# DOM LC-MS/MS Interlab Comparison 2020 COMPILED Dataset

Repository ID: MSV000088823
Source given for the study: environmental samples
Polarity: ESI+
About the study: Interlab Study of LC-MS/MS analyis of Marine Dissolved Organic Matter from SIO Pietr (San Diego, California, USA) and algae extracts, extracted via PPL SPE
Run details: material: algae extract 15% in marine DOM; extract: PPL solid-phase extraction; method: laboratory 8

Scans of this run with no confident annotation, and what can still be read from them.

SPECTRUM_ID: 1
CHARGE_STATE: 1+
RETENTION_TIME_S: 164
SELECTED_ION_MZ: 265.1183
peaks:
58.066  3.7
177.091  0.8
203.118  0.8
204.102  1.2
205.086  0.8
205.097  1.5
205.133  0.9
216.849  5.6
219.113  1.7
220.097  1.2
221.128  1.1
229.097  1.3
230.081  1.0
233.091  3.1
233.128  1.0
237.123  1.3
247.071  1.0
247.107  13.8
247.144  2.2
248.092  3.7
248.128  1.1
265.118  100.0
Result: The ion is C13H17N2O4+. A better scan would help confirm this.
Peaks:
58.066 C3H8N+
177.091 C11H13O2+
203.118 C12H15N2O+
204.102 C12H14NO2+
205.086 C12H13O3+
205.097 C11H13N2O2+
219.113 C12H15N2O2+
220.097 C12H14NO3+
221.128 C12H17N2O2+
229.097 C13H13N2O2+
230.081 C13H12NO3+
237.123 C12H17N2O3+
247.107 C13H15N2O3+
248.092 C13H14NO4+
265.118 C13H17N2O4+ (precursor)

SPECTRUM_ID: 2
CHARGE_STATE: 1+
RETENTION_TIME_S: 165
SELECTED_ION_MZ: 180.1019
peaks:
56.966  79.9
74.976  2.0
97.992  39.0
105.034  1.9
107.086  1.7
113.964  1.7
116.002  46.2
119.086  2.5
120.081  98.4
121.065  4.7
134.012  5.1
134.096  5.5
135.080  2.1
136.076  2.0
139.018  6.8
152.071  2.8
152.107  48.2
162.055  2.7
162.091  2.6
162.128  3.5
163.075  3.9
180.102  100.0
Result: C10H14NO2+; most likely C10H13NO2 as [M+H]+. No structure assigned.

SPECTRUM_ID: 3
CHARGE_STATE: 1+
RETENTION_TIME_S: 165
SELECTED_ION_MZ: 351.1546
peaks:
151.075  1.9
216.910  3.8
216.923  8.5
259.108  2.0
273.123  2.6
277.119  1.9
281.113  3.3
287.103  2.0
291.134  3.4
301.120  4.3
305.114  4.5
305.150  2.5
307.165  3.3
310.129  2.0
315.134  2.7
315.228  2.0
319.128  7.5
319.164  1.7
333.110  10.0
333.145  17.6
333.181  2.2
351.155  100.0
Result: Best ion formula, uncertain: C17H23N2O6+.
Peaks:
151.075 C9H11O2+
259.108 C14H15N2O3+
273.123 C15H17N2O3+
277.119 C14H17N2O4+
281.113 C13H17N2O5+
287.103 C15H15N2O4+
291.134 C15H19N2O4+
301.120 C16H17N2O4+
305.114 C15H17N2O5+
305.150 C16H21N2O4+
307.165 C16H23N2O4+
310.129 C15H20NO6+
315.134 C17H19N2O4+
333.145 C17H21N2O5+
351.155 C17H23N2O6+ (precursor)

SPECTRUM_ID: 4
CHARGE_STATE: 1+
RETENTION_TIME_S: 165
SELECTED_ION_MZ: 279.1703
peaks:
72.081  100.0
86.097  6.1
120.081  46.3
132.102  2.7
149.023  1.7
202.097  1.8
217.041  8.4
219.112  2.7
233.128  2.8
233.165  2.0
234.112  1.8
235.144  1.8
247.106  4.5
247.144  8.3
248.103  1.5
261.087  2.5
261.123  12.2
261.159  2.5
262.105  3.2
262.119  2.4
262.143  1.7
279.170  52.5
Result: C15H23N2O3+; most likely C15H22N2O3 as [M+H]+. No structure assigned. Likely class: Carboxylic acids and derivatives.
Peaks:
72.081 C4H10N+
86.097 C5H12N+
120.081 C8H10N+
247.144 C14H19N2O2+
279.170 C15H23N2O3+ (precursor)

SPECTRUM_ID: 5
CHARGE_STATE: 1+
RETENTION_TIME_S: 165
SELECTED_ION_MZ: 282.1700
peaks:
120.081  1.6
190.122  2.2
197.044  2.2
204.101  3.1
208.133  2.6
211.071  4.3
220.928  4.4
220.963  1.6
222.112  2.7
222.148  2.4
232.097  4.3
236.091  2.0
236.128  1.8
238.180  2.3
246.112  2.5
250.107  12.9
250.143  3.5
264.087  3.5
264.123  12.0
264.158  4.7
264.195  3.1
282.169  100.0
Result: Best ion formula, uncertain: C15H24NO4+.

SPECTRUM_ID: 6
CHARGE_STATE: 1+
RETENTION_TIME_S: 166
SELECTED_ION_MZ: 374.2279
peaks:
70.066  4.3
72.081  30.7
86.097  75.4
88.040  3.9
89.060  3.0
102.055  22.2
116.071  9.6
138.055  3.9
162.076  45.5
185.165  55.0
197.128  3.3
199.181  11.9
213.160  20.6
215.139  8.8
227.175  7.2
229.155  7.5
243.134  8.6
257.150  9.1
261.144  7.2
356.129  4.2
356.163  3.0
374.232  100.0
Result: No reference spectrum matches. Tentative formulas, best first: C17H32N3O6+, score 0.35. Small ions: 138.055 C7H8NO2+, 116.071 C5H10NO2+, 102.055 C4H8NO2+, 88.040 C3H6NO2+, 86.097 C5H12N+, 72.081 C4H10N+, 70.066 C4H8N+.

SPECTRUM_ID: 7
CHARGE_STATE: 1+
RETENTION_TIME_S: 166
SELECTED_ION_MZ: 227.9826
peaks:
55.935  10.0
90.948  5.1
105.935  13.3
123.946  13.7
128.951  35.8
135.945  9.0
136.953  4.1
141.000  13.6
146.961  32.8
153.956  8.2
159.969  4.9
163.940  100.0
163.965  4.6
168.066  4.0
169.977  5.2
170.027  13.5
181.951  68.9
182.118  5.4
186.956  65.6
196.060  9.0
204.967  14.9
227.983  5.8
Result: Reads as inorganic or metal-containing ion.

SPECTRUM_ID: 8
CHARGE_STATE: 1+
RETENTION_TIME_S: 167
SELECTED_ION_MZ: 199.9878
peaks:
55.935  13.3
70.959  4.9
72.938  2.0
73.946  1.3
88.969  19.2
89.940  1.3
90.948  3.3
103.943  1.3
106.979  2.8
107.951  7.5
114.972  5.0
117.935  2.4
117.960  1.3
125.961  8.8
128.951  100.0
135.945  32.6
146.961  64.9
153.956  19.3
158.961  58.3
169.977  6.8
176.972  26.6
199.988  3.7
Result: Reads as inorganic or metal-containing ion.

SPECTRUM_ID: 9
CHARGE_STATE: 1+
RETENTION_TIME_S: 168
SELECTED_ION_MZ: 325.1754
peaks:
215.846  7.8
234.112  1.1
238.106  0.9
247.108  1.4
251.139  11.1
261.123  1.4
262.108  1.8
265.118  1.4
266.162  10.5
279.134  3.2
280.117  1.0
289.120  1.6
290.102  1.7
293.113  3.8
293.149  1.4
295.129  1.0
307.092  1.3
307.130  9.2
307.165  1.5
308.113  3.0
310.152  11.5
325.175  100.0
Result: Best ion formula, uncertain: C16H25N2O5+.
Peaks:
234.112 C13H16NO3+
247.108 C13H15N2O3+
251.139 C13H19N2O3+
261.123 C14H17N2O3+
262.108 C14H16NO4+
266.162 C14H22N2O3+•
279.134 C14H19N2O4+
295.129 C14H19N2O5+
310.152 C15H22N2O5+•
325.175 C16H25N2O5+ (precursor)

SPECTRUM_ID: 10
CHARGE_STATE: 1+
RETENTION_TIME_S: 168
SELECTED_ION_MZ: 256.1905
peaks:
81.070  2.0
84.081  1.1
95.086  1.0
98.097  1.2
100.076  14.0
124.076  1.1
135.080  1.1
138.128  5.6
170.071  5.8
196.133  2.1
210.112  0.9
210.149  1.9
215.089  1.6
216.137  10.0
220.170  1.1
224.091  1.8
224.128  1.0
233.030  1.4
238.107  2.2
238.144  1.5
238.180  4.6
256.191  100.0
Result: C14H26NO3+; most likely C14H25NO3 as [M+H]+. No structure assigned.
Peaks:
81.070 C6H9+
84.081 C5H10N+
95.086 C7H11+
98.097 C6H12N+
100.076 C5H10NO+
124.076 C7H10NO+
135.080 C9H11O+
138.128 C9H16N+
196.133 C11H18NO2+
210.149 C12H20NO2+
220.170 C14H22NO+
238.180 C14H24NO2+
256.191 C14H26NO3+ (precursor)

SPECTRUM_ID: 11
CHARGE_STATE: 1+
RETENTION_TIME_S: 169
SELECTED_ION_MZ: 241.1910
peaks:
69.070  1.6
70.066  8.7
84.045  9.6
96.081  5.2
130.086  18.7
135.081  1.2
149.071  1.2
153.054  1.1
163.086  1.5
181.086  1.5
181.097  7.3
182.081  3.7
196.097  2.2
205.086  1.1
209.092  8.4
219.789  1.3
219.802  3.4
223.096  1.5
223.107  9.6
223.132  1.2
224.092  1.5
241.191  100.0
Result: C13H25N2O2+; most likely C13H24N2O2 as [M+H]+. No structure assigned. A better scan would help confirm this.
Peaks:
69.070 C5H9+
70.066 C4H8N+
84.045 C4H6NO+
96.081 C6H10N+
130.086 C6H12NO2+
241.191 C13H25N2O2+ (precursor)

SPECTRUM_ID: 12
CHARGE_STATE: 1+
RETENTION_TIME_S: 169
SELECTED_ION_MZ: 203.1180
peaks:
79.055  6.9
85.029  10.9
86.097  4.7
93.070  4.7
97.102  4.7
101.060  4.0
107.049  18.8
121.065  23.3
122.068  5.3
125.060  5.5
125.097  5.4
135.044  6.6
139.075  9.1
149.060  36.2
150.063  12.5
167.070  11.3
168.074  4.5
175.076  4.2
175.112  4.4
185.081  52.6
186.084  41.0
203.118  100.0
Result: Best ion formula, uncertain: C12H15N2O+. This ion alone may not settle the call.

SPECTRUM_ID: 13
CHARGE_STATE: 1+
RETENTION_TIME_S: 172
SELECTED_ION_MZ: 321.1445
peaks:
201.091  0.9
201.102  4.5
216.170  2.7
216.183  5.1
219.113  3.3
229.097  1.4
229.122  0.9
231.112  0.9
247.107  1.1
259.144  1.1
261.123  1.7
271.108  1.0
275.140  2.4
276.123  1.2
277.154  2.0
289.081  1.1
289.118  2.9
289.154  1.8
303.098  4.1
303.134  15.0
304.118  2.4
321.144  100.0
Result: C16H21N2O5+; most likely C16H20N2O5 as [M+H]+. No structure assigned.
Peaks:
201.091 C13H13O2+
201.102 C12H13N2O+
219.113 C12H15N2O2+
229.097 C13H13N2O2+
229.122 C15H17O2+
259.144 C15H19N2O2+
261.123 C14H17N2O3+
271.108 C15H15N2O3+
275.140 C15H19N2O3+
303.134 C16H19N2O4+
321.144 C16H21N2O5+ (precursor)

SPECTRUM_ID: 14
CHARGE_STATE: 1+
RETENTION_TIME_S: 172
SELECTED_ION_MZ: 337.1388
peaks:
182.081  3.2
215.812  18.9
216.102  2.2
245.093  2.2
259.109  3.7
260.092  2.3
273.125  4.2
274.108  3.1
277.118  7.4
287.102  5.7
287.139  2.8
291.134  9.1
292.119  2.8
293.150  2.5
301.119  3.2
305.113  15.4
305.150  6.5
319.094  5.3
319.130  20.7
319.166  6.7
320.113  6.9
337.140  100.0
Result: Best ion formula, uncertain: C16H21N2O6+.
Peaks:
182.081 C9H12NO3+
216.102 C13H14NO2+
245.093 C13H13N2O3+
259.109 C14H15N2O3+
260.092 C14H14NO4+
273.125 C15H17N2O3+
274.108 C15H16NO4+
277.118 C14H17N2O4+
291.134 C15H19N2O4+
292.119 C15H18NO5+
293.150 C15H21N2O4+
301.119 C16H17N2O4+
305.113 C15H17N2O5+
319.130 C16H19N2O5+
320.113 C16H18NO6+
337.140 C16H21N2O6+ (precursor)

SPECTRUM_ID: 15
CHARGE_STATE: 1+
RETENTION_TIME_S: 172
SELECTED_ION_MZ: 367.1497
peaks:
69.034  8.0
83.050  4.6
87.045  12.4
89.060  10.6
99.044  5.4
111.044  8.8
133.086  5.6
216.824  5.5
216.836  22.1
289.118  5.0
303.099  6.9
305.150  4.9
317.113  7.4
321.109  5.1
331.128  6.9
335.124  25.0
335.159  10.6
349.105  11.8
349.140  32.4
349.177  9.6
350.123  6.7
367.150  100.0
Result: C17H23N2O7+; most likely C17H22N2O7 as [M+H]+. No structure assigned.
Peaks:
69.034 C4H5O+
83.050 C5H7O+
87.045 C4H7O2+
89.060 C4H9O2+
99.044 C5H7O2+
111.044 C6H7O2+
133.086 C6H13O3+
289.118 C15H17N2O4+
305.150 C16H21N2O4+
317.113 C16H17N2O5+
321.109 C15H17N2O6+
335.124 C16H19N2O6+
349.140 C17H21N2O6+
367.150 C17H23N2O7+ (precursor)

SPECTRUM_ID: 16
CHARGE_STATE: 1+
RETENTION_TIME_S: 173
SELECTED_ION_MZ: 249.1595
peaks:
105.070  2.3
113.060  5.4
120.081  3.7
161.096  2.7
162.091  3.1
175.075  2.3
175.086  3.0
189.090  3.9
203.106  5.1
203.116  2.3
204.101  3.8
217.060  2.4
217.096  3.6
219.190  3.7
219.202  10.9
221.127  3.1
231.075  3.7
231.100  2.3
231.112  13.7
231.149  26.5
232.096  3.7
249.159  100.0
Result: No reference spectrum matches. Formula: undetermined. Precursor loses H2O to 231.149. Small ions: 120.081 C8H10N+, 113.060 C6H9O2+, 105.070 C8H9+.

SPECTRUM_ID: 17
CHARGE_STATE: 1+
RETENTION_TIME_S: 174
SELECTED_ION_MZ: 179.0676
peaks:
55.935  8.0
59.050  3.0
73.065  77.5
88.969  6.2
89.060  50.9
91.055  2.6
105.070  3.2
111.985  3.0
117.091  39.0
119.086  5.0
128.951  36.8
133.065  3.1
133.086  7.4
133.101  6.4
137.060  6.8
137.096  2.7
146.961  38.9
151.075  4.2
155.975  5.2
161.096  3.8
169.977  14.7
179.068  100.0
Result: Best ion formula, uncertain: C8H12NaO3+. A better scan would help confirm this.

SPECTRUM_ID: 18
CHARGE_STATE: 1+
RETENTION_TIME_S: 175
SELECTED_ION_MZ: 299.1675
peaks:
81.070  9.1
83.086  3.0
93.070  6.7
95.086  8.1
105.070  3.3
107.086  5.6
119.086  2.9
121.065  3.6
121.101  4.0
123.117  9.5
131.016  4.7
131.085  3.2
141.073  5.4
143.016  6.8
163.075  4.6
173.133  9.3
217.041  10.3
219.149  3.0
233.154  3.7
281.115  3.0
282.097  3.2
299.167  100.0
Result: Best ion formula, uncertain: C16H27O3S+.
Peaks:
81.070 C6H9+
83.086 C6H11+
93.070 C7H9+
95.086 C7H11+
105.070 C8H9+
107.086 C8H11+
119.086 C9H11+
121.065 C8H9O+
121.101 C9H13+
123.117 C9H15+
131.016 C5H7O2S+
131.085 C10H11+
141.073 C8H13S+
143.016 C6H7O2S+
163.075 C10H11O2+
173.133 C13H17+
233.154 C15H21O2+
299.167 C16H27O3S+ (precursor)

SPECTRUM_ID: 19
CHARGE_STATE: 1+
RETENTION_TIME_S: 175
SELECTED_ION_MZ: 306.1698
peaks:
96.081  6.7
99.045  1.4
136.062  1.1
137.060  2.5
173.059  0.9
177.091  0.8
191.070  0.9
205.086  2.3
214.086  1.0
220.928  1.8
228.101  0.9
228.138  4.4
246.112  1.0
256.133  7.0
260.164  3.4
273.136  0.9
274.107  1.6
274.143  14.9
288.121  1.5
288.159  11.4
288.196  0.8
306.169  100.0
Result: C17H24NO4+; most likely C17H23NO4 as [M+H]+. No structure assigned.
Peaks:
96.081 C6H10N+
99.045 C5H7O2+
136.062 C4H10NO4+
137.060 C8H9O2+
173.059 C11H9O2+
177.091 C11H13O2+
191.070 C11H11O3+
205.086 C12H13O3+
228.138 C15H18NO+
246.112 C14H16NO3+
256.133 C16H18NO2+
260.164 C16H22NO2+
274.143 C16H20NO3+
306.169 C17H24NO4+ (precursor)

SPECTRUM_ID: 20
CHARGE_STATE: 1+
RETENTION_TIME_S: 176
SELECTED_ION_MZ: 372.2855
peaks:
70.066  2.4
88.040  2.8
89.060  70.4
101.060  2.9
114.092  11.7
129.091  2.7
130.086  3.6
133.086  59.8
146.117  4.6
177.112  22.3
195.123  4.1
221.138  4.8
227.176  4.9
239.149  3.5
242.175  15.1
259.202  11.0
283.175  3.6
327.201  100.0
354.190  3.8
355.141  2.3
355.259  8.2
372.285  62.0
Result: Best ion formula, uncertain: C19H38N3O4+.
Peaks:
114.092 C6H12NO+
146.117 C7H16NO2+
227.176 C12H23N2O2+
242.175 C13H24NO3+
259.202 C13H27N2O3+
372.285 C19H38N3O4+ (precursor)

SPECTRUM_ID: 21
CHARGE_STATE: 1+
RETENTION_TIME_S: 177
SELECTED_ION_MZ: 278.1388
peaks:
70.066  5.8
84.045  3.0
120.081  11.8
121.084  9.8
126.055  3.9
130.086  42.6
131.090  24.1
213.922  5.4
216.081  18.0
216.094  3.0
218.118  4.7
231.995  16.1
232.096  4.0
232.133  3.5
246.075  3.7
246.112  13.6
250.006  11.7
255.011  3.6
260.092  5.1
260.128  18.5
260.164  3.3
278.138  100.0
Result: C15H20NO4+; most likely C15H19NO4 as [M+H]+. No structure assigned.

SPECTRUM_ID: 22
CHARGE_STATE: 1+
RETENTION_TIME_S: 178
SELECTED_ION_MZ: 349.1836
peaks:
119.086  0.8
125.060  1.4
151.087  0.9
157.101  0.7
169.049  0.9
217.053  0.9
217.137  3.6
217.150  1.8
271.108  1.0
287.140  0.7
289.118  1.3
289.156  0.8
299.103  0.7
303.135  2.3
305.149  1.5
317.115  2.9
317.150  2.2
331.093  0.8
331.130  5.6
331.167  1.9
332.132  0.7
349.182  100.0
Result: The ion is C14H30NaO8+. This ion alone may not settle the call.
